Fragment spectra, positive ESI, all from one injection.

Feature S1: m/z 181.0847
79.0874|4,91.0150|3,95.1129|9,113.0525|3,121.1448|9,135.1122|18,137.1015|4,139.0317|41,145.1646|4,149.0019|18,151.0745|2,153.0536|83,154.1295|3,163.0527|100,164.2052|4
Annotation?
Best ion formula, uncertain: C10H13O3+. This scan alone may not settle the call. Some main peaks are unassigned, so the spectrum may be mixed. It comes off at 670 s.

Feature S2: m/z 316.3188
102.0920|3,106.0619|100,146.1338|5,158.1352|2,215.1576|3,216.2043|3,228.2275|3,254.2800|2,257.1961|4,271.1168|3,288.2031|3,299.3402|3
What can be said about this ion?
Best ion formula, uncertain: C19H42NO2+. This scan alone may not settle the call. Some main peaks are unassigned, so the spectrum may be mixed. It comes off at 671 s.

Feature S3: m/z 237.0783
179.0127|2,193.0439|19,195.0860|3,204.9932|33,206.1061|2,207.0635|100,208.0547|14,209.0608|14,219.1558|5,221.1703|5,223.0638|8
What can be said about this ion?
Reads as siloxane background ion. This scan alone may not settle the call. It comes off at 688 s.

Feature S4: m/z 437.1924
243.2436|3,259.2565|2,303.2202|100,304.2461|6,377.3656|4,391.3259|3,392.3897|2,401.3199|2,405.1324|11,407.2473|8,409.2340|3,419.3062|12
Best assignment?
Best ion formula, uncertain: C24H30NaO6+. Another ion of the same compound would help confirm this. Some main peaks are unassigned, so the spectrum may be mixed. It comes off at 690 s.

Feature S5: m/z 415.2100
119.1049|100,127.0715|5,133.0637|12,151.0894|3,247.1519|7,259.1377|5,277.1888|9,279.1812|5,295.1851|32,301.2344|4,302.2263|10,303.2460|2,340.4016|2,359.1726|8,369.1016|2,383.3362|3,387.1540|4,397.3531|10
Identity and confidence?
Best ion formula, uncertain: C24H31O6+. This scan alone may not settle the call. Some main peaks are unassigned, so the spectrum may be mixed. It comes off at 696 s.

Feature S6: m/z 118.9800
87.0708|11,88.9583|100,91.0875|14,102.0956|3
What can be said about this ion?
Reads as inorganic or metal-containing ion. This scan alone may not settle the call. It comes off at 698 s.

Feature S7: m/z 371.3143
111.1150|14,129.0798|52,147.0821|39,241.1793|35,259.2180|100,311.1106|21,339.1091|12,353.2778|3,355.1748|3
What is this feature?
Best ion formula, uncertain: C22H43O4+. This scan alone may not settle the call. Some main peaks are unassigned, so the spectrum may be mixed. It comes off at 705 s.

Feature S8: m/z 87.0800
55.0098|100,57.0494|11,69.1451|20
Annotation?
The ion is C5H11O+. This scan alone may not settle the call. Some main peaks are unassigned, so the spectrum may be mixed. It comes off at 709 s.

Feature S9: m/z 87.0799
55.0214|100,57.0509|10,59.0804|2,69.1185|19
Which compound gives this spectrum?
Best ion formula, uncertain: C5H11O+. Some main peaks are unassigned, so the spectrum may be mixed. It comes off at 711 s.

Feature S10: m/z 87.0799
55.0533|100 (C4H7+ loss of CH4O),57.0909|11,59.0598|2,69.0731|21
Which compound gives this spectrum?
Best ion formula, uncertain: C5H11O+. It comes off at 712 s.
Possible structures for C5H10O [M+H]+ (probability): 3-Pentanone, CCC(=O)CC: 0.30; Isovaleraldehyde, CC(C)CC=O: 0.09; 2-methylbutanal, CCC(C)C=O: 0.04; none of these: 0.57

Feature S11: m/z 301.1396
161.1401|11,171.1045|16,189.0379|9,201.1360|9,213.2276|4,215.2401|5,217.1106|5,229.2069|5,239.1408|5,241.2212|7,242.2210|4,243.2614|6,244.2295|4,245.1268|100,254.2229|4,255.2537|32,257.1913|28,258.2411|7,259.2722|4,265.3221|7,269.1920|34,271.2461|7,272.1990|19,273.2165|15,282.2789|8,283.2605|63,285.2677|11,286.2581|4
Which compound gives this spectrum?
Best ion formula, uncertain: C16H22NaO4+. Another ion of the same compound would help confirm this. Some main peaks are unassigned, so the spectrum may be mixed. It comes off at 714 s.

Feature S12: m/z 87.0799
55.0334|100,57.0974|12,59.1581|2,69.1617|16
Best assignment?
The ion is C5H11O+. This scan alone may not settle the call. Some main peaks are unassigned, so the spectrum may be mixed. It comes off at 716 s.

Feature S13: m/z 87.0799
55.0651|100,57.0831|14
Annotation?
Best ion formula, uncertain: C5H11O+. Some main peaks are unassigned, so the spectrum may be mixed. It comes off at 717 s.

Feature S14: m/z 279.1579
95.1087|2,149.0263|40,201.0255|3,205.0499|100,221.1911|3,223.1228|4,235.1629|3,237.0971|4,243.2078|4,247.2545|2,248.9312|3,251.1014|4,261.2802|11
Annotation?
The ion is C16H23O4+. This scan alone may not settle the call. Some main peaks are unassigned, so the spectrum may be mixed. It comes off at 717 s.

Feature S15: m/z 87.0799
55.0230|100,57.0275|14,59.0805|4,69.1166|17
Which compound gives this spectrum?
Best ion formula, uncertain: C5H11O+. This scan alone may not settle the call. Some main peaks are unassigned, so the spectrum may be mixed. It comes off at 718 s.

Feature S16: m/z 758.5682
422.3281|2,478.3658|43 (C25H53NO5P+),479.4072|12 (C30H55O4+),491.0892|3,496.3638|100,497.3578|32 (C25H54O7P+),498.3400|6,502.3327|68,503.3310|24,504.3484|9,505.0693|7,519.1933|4,520.3453|16,521.3096|10,522.2650|4,574.4796|4,575.5095|24,576.5096|13,577.4894|4,635.5670|2,639.1140|2,698.4711|5,699.4407|5,700.5637|4
Which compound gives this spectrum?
Best ion formula, uncertain: C42H81NO8P+. This scan alone may not settle the call. It comes off at 719 s.

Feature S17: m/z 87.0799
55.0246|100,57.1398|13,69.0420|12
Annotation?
Best ion formula, uncertain: C5H11O+. This scan alone may not settle the call. Some main peaks are unassigned, so the spectrum may be mixed. It comes off at 722 s.

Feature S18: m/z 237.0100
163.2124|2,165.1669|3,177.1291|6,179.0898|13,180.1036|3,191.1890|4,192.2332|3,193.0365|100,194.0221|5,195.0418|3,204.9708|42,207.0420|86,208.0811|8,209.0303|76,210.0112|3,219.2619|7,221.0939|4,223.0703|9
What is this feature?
Reads as inorganic or metal-containing ion. This scan alone may not settle the call. It comes off at 723 s.

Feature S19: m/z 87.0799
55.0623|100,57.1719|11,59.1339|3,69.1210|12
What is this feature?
The ion is C5H11O+. This scan alone may not settle the call. Some main peaks are unassigned, so the spectrum may be mixed. It comes off at 724 s.

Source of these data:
Species: Homo sapiens
Instrument: LTQ Orbitrap Velos (Thermo Scientific)
Preparation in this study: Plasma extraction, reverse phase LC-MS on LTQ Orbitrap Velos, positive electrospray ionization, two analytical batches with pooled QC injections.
This injection: material: maternal plasma
Data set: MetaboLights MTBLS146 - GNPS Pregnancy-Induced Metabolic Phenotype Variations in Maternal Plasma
Keywords: Homo sapiens
Accession: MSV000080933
